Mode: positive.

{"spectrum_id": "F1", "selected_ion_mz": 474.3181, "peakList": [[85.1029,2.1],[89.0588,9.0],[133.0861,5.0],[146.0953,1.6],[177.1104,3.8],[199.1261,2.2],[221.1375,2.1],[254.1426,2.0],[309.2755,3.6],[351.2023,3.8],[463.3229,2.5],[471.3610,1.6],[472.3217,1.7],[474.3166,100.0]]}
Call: Fragments with one fitting formula: 133.0861 C6H13O3+. Observed at 453 s.

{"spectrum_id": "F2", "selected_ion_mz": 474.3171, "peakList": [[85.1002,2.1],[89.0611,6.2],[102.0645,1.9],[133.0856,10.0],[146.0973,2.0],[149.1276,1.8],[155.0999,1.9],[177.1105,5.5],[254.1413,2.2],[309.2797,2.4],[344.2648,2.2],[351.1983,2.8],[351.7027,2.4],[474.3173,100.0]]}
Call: Fragments with one fitting formula: 149.1276 C6H17N2O2+. Observed at 454 s.

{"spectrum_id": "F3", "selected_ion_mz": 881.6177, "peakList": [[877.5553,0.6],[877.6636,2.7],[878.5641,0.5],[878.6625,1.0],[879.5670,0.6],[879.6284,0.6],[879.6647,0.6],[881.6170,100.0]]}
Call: Tentative composition C44H90NaO15+. This ion alone may not settle the call. Observed at 455 s.
